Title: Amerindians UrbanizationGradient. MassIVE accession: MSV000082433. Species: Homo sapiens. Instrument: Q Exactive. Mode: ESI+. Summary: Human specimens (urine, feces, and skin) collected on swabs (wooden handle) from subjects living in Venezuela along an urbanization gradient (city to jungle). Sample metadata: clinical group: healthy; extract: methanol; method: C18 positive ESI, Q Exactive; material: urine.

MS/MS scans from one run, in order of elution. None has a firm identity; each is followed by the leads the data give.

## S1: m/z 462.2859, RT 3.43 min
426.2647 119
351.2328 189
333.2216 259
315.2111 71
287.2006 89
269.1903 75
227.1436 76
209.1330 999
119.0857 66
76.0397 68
Likely formula C26H39NO6 ([M+H]+, ion C26H40NO6+). Likely class: Steroids and steroid derivatives.
Peak formulas, by exact mass: 76.0397 C2H6NO2+; 119.0857 C9H11+; 209.1330 C16H17+; 227.1436 C16H19O+; 269.1903 C19H25O+; 287.2006 C19H27O2+; 315.2111 C24H27+; 333.2216 C24H29O+; 351.2328 C24H31O2+; 426.2647 C26H36NO4+ (2 H2O lost)
Chance of each structure for C26H39NO6 [M+H]+: CC(CCC(=O)NCC(=O)O)C1CCC2C3C(O)CC4=CC(=O)CCC4(C)C3CC(O)C12C (in silico): 10%; none of these: 90%

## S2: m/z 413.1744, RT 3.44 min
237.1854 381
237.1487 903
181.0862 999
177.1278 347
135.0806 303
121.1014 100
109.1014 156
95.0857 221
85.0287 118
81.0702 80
Candidate ion formulas, none certain: C19H29N2O6S+, score 0.27; C20H30O7P+, score 0.11. Low-mass fragments fit 121.1014 C9H13+, 109.1014 C8H13+, 95.0857 C7H11+, 85.0287 C4H5O2+, 81.0702 C6H9+.

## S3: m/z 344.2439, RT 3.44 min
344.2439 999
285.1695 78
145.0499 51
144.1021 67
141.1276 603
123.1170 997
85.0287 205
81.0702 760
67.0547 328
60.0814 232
Likely formula C18H33NO5 ([M+H]+, ion C18H34NO5+).
Peak formulas, by exact mass: 60.0814 C3H10N+; 67.0547 C5H7+; 81.0702 C6H9+; 85.0287 C4H5O2+; 123.1170 C9H15+; 141.1276 C9H17O+; 144.1021 C7H14NO2+; 145.0499 C6H9O4+; 285.1695 C15H25O5+ (C3H9N lost); 344.2439 precursor

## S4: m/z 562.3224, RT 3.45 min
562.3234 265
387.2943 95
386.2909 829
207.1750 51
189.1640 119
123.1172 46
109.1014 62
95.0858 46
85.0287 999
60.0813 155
Likely formula C27H47NO11 ([M+H]+, ion C27H48NO11+).
Peak formulas, by exact mass: 60.0813 C3H10N+; 85.0287 C4H5O2+; 95.0858 C7H11+; 109.1014 C8H13+; 123.1172 C9H15+; 189.1640 C14H21+; 207.1750 C14H23O+; 386.2909 C21H40NO5+; 562.3234 precursor

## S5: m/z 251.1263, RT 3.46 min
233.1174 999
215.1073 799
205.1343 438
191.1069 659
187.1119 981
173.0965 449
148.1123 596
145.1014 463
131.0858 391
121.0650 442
Low-mass fragments fit 148.1123 C10H14N+, 145.1014 C11H13+, 131.0858 C10H11+.

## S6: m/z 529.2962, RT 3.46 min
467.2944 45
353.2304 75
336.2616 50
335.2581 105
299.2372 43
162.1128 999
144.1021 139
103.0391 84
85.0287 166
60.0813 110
Candidate ion formulas, none certain: C22H45N2O12+, score 0.10; C26H45N2O7S+, score 0.10. Low-mass fragments fit 103.0391 C4H7O3+, 85.0287 C4H5O2+, 60.0813 C3H10N+. Possible markers: 85.0287 (the acylcarnitine marker).

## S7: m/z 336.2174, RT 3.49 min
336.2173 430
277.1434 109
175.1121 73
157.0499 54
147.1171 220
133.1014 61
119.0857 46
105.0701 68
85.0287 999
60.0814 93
Tentative composition C19H30NO4+.
Peak formulas, by exact mass: 60.0814 C3H10N+; 85.0287 C4H5O2+; 105.0701 C8H9+; 119.0857 C9H11+; 133.1014 C10H13+; 147.1171 C11H15+; 157.0499 C7H9O4+; 175.1121 C12H15O+; 277.1434 C16H21O4+ (C3H9N lost); 336.2173 precursor

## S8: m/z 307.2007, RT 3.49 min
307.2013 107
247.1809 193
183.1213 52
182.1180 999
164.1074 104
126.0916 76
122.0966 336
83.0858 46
Tentative composition C17H27N2O3+.
Peak formulas, by exact mass: 83.0858 C6H11+; 122.0966 C8H12N+; 126.0916 C7H12NO+; 164.1074 C10H14NO+; 182.1180 C10H16NO2+; 247.1809 C15H23N2O+ (C2H4O2 lost); 307.2013 precursor

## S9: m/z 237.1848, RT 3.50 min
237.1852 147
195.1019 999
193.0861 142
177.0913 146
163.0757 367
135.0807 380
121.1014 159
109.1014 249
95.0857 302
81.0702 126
Ion formula C15H25O2+; adduct and structure open. Much of the strong signal is not assigned to this ion.

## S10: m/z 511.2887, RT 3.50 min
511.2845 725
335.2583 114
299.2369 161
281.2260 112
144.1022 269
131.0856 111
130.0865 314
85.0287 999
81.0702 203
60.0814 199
Candidate ion formulas, none certain: C22H43N2O11+, score 0.08. Mass differences fit C6H8O6 to 335.2583. Low-mass fragments fit 131.0856 C10H11+, 85.0287 C4H5O2+, 81.0702 C6H9+, 60.0814 C3H10N+. Possible markers: 85.0287 (the acylcarnitine marker).

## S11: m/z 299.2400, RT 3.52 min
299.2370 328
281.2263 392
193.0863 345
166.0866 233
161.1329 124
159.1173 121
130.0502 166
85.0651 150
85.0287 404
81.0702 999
Tentative composition C21H31O+.
Peak formulas, by exact mass: 81.0702 C6H9+; 85.0651 C5H9O+; 159.1173 C12H15+; 161.1329 C12H17+; 281.2263 C21H29+ (H2O lost); 299.2370 precursor

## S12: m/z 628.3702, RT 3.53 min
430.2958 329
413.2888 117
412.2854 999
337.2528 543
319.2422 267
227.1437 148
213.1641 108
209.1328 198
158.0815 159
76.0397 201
Likely formula C32H53NO11 ([M+H]+, ion C32H54NO11+). Likely class: Steroids and steroid derivatives.
Peak formulas, by exact mass: 76.0397 C2H6NO2+; 158.0815 C7H12NO3+; 209.1328 C16H17+; 213.1641 C16H21+; 227.1437 C16H19O+; 319.2422 C24H31+; 337.2528 C24H33O+; 430.2958 C26H40NO4+
Chance of each structure for C32H53NO11 [M+H]+: CC(CCC(=O)NCC(=O)O)C1CCC2C3C(O)CC4CC(OC5OC(CO)C(O)C(O)C5O)CCC4(C)C3CC(O)C12C (in silico): 8%; CC(CCC(=O)NCC(=O)O)C1CCC2C3C(O)CC4CC(O)CCC4(C)C3CC(OC3OC(CO)C(O)C(O)C3O)C12C (in silico): 3%; none of these: 89%

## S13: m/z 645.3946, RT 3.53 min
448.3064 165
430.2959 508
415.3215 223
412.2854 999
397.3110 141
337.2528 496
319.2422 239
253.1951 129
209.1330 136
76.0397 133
Likely formula C32H53NO11 ([M+NH4]+, ion C32H57N2O11+). Likely class: Steroids and steroid derivatives.
Peak formulas, by exact mass: 76.0397 C2H6NO2+; 209.1330 C16H17+; 253.1951 C19H25+; 319.2422 C24H31+; 337.2528 C24H33O+; 415.3215 C27H43O3+; 448.3064 C26H42NO5+
Chance of each structure for C32H53NO11 [M+NH4]+: CC(CCC(=O)NCC(=O)O)C1CCC2C3C(O)CC4CC(OC5OC(CO)C(O)C(O)C5O)CCC4(C)C3CC(O)C12C (in silico): 7%; CC(CCC(=O)NCC(=O)O)C1CCC2C3C(O)CC4CC(O)CCC4(C)C3CC(OC3OC(CO)C(O)C(O)C3O)C12C (in silico): 4%; none of these: 89%

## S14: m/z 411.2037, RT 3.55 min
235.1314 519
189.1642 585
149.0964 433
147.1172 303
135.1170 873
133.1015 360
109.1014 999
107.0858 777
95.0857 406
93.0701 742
Tentative composition C21H31O8+.
Peak formulas, by exact mass: 93.0701 C7H9+; 95.0857 C7H11+; 107.0858 C8H11+; 109.1014 C8H13+; 133.1015 C10H13+; 135.1170 C10H15+; 147.1172 C11H15+; 149.0964 C10H13O+; 189.1642 C14H21+

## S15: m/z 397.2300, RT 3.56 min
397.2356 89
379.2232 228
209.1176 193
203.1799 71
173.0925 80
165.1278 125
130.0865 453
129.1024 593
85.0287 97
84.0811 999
Likely formula C20H32N2O6 ([M+H]+, ion C20H33N2O6+).
Peak formulas, by exact mass: 84.0811 C5H10N+; 85.0287 C4H5O2+; 129.1024 C6H13N2O+; 130.0865 C6H12NO2+; 165.1278 C11H17O+; 173.0925 C7H13N2O3+; 203.1799 C15H23+; 209.1176 C12H17O3+; 379.2232 C20H31N2O5+ (H2O lost); 397.2356 precursor

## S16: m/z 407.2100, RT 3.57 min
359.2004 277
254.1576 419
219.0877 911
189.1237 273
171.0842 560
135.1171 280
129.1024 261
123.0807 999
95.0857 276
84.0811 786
Low-mass fragments fit 135.1171 C10H15+, 95.0857 C7H11+, 84.0811 C5H10N+. Possible markers: 84.0811 (lysine or pipecolate immonium).

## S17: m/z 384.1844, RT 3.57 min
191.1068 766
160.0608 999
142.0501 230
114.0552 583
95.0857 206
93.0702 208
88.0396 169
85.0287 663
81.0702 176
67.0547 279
Tentative composition C19H30NO5S+. Another ion of the same compound would help confirm this.
Peak formulas, by exact mass: 67.0547 C5H7+; 81.0702 C6H9+; 85.0287 C4H5O2+; 88.0396 C3H6NO2+; 93.0702 C7H9+; 95.0857 C7H11+; 114.0552 C5H8NO2+; 142.0501 C6H8NO3+; 160.0608 C6H10NO4+; 191.1068 C12H15O2+

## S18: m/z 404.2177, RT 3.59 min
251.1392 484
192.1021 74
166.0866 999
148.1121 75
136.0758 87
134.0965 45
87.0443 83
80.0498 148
Tentative composition C21H30N3O5+.
Peak formulas, by exact mass: 80.0498 C5H6N+; 87.0443 C4H7O2+; 134.0965 C9H12N+; 136.0758 C8H10NO+; 148.1121 C10H14N+; 166.0866 C9H12NO2+; 192.1021 C11H14NO2+; 251.1392 C13H19N2O3+

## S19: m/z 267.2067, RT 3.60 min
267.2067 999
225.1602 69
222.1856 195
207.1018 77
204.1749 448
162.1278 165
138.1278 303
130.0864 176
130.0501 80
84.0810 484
[M+H]+ of C15H26N2O2; best candidate, uncertain: 2-amino-6-(2-pentylpyrrol-1-yl)hexanoic acid, CCCCCc1cccn1CCCCC(N)C(=O)O. Likely class: Carboxylic acids and derivatives.
Peak formulas, by exact mass: 84.0810 C5H10N+; 130.0864 C6H12NO2+; 138.1278 C9H16N+; 162.1278 C11H16N+; 204.1749 C14H22N+ (CH5NO2 lost); 222.1856 C14H24NO+ (CH3NO lost); 225.1602 C12H21N2O2+ (C3H6 lost); 267.2067 precursor
Chance of each structure for C15H26N2O2 [M+H]+: 2-amino-6-(2-pentylpyrrol-1-yl)hexanoic acid, CCCCCc1cccn1CCCCC(N)C(=O)O: 59%; CCCC=CCC=CC=NCCCCC(N)C(=O)O (in silico): 3%; none of these: 38%

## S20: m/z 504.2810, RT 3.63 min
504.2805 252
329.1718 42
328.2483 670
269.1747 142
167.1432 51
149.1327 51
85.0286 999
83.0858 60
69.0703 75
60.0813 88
Tentative composition C24H42NO10+. This scan alone may not settle the call.
Peak formulas, by exact mass: 60.0813 C3H10N+; 69.0703 C5H9+; 83.0858 C6H11+; 85.0286 C4H5O2+; 149.1327 C11H17+; 167.1432 C11H19O+; 269.1747 C15H25O4+; 328.2483 C18H34NO4+; 504.2805 precursor

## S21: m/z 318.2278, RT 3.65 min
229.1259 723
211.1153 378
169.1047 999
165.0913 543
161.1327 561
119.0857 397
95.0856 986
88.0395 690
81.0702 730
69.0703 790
Tentative composition C16H32NO5+. Another ion of the same compound would help confirm this.
Peak formulas, by exact mass: 69.0703 C5H9+; 81.0702 C6H9+; 88.0395 C3H6NO2+; 95.0856 C7H11+; 119.0857 C9H11+; 161.1327 C12H17+; 165.0913 C10H13O2+

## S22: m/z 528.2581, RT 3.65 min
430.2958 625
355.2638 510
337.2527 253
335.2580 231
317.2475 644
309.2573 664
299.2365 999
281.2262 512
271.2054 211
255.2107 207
Candidate ion formulas, none certain: C29H38NO8+, score 0.24.

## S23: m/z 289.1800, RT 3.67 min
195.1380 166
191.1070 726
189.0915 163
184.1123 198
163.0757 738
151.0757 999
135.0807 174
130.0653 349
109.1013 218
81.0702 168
Low-mass fragments fit 109.1013 C8H13+, 81.0702 C6H9+.

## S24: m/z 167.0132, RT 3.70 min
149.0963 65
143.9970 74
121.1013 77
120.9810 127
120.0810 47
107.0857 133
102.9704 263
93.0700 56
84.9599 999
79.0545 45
Likely inorganic or metal-containing ion.

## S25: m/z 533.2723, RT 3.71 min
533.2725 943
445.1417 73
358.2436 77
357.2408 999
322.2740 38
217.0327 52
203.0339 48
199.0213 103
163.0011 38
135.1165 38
Likely formula C27H42O9 ([M+Na]+, ion C27H42NaO9+).
Peak formulas, by exact mass: 199.0213 C6H8NaO6+; 203.0339 C11H7O4+; 217.0327 C6H10NaO7+; 357.2408 C21H34NaO3+; 533.2725 precursor
Chance of each structure for C27H42O9 [M+Na]+: 17alpha-hydroxypregnanolone glucuronide, CC(=O)C1(O)CCC2C3CCC4CC(OC5OC(C(=O)O)C(O)C(O)C5O)CCC4(C)C3CCC21C: 8%; CC12CCC(O)CC1CCC1C2CCC2(C)C(C(=O)COC3OC(C(=O)O)C(O)C(O)C3O)CCC12: 6%; none of these: 86%

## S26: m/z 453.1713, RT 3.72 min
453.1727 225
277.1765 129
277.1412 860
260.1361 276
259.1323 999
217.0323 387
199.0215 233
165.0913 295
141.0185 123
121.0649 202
Likely formula C20H30O10 ([M+Na]+, ion C20H30NaO10+). This scan alone may not settle the call.
Peak formulas, by exact mass: 121.0649 C8H9O+; 141.0185 C6H5O4+; 165.0913 C10H13O2+; 199.0215 C6H8NaO6+; 217.0323 C6H10NaO7+; 277.1412 C14H22NaO4+; 277.1765 C15H26NaO3+; 453.1727 precursor

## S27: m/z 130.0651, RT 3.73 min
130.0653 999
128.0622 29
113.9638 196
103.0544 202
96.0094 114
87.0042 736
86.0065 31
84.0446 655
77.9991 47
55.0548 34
Tentative composition C9H8N+. May be an in-source fragment. Much of the strong signal is not assigned to this ion.

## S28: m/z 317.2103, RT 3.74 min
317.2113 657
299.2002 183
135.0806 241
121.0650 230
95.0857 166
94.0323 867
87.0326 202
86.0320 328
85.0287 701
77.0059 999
Likely formula C20H28O3 ([M+H]+, ion C20H29O3+).
Peak formulas, by exact mass: 85.0287 C4H5O2+; 95.0857 C7H11+; 121.0650 C8H9O+; 135.0806 C9H11O+; 299.2002 C20H27O2+ (H2O lost); 317.2113 precursor
Chance of each structure for C20H28O3 [M+H]+: Cafestol, CC12CCc3occc3C1CCC13CC(CCC12)C(O)(CO)C3: 19%; CC1CCC2(C)C(C=O)=CCCC2C1(C)CCC1=COC(=O)C1: 5%; hydroxyretinoate, CC(C=CC1=C(C)C(O)CCC1(C)C)=CC=CC(C)=CC(=O)O: 4%; Hardwickic acid, CC1CCC2(C)C(C(=O)O)=CCCC2C1(C)CCc1ccoc1: 4%; CC1CCC23COC(C=C2CO)CC3C1(C)CCc1ccoc1: 3%; none of these: 65%

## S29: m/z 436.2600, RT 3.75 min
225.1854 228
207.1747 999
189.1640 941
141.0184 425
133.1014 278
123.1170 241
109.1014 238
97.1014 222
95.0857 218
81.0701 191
Candidate ion formulas, none certain: C24H39NO4P+, score 0.09. Low-mass fragments fit 133.1014 C10H13+, 123.1170 C9H15+, 109.1014 C8H13+, 97.1014 C7H13+, 95.0857 C7H11+, 81.0701 C6H9+.

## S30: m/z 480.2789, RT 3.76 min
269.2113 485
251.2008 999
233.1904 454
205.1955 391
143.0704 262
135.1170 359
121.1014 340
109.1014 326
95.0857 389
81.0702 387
Likely formula C22H38O10 ([M+NH4]+, ion C22H42NO10+).
Peak formulas, by exact mass: 81.0702 C6H9+; 95.0857 C7H11+; 109.1014 C8H13+; 121.1014 C9H13+; 135.1170 C10H15+; 143.0704 C7H11O3+; 205.1955 C15H25+; 233.1904 C16H25O+; 251.2008 C16H27O2+; 269.2113 C16H29O3+

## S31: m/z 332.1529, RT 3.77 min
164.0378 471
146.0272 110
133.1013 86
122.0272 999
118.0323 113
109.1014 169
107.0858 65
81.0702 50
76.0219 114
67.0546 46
Likely formula C15H25NO5S ([M+H]+, ion C15H26NO5S+). Likely class: Carboxylic acids and derivatives.
Peak formulas, by exact mass: 67.0546 C5H7+; 76.0219 C2H6NS+; 81.0702 C6H9+; 107.0858 C8H11+; 109.1014 C8H13+; 118.0323 C4H8NOS+; 122.0272 C3H8NO2S+; 133.1013 C10H13+; 146.0272 C5H8NO2S+; 164.0378 C5H10NO3S+

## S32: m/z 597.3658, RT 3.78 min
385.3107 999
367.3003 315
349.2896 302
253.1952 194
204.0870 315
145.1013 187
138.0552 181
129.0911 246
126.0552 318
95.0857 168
Tentative composition C32H53O10+.
Peak formulas, by exact mass: 95.0857 C7H11+; 129.0911 C7H13O2+; 145.1013 C11H13+; 253.1952 C19H25+; 367.3003 C26H39O+; 385.3107 C26H41O2+

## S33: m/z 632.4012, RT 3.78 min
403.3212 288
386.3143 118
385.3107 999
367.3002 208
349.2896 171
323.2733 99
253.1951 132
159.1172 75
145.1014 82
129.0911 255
Likely formula C32H54O11 ([M+NH4]+, ion C32H58NO11+).

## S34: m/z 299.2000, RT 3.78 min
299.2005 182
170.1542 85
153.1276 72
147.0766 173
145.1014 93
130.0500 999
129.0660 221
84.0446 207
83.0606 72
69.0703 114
Low-mass fragments fit 145.1014 C11H13+, 84.0446 C4H6NO+, 83.0606 C4H7N2+, 69.0703 C5H9+. Possible markers: 84.0446 (glutamate or glutamine fragment).
